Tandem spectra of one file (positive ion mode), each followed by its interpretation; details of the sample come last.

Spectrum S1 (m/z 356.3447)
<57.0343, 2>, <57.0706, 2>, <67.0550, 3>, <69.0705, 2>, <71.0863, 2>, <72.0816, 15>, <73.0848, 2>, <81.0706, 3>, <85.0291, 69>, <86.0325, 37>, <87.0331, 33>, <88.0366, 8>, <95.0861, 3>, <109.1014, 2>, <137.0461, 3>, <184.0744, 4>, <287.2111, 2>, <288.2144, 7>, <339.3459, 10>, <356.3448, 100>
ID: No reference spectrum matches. No formula scored well. Fragments with one fitting formula: 85.0291 C4H5O2+, 72.0816 C4H10N+. Retention 165 s.

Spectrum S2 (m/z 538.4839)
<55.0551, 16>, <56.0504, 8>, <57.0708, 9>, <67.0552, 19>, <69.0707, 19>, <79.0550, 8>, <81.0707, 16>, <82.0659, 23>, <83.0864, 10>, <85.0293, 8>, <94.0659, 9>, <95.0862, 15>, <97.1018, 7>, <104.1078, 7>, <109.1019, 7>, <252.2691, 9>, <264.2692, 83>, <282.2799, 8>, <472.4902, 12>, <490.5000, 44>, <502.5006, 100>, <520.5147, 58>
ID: Ion formula C33H64NO4+; adduct and structure open. This scan alone may not settle the call. Retention 210 s.

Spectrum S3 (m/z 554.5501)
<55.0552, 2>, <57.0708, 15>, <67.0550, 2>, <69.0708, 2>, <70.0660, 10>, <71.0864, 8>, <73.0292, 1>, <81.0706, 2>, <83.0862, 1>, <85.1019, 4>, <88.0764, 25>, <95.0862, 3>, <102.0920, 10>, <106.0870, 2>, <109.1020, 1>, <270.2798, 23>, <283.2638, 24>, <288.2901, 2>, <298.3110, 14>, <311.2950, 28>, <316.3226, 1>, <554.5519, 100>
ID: Ion formula C35H72NO3+; adduct and structure open. Retention 224 s.
Fragment ions: m/z 554.5519 C35H72NO3+ precursor | m/z 298.3110 C19H40NO+ | m/z 283.2638 C18H35O2+ | m/z 270.2798 C17H36NO+ | m/z 95.0862 C7H11+ | m/z 85.1019 C6H13+ | m/z 83.0862 C6H11+ | m/z 81.0706 C6H9+ | m/z 73.0292 C3H5O2+ | m/z 71.0864 C5H11+ | m/z 69.0708 C5H9+ | m/z 67.0550 C5H7+ | m/z 57.0708 C4H9+ | m/z 55.0552 C4H7+

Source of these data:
Species: Mus musculus
Mass spectrometer: Q Exactive Plus
Study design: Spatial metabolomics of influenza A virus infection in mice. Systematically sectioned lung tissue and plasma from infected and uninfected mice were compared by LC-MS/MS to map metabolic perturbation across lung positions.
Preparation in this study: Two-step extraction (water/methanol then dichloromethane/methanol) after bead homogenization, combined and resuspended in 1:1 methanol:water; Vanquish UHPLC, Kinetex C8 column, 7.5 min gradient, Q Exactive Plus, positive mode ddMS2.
Run details: health: influenza; latitude and longitude as deposited: 35.19 N, 97.44 W; extract: methanol-water then dichloromethane-methanol; method: C8 reverse phase, positive polarity, ddMS2, Q Exactive Plus; material: lung tissue; treatment: influenza A virus infection
Title: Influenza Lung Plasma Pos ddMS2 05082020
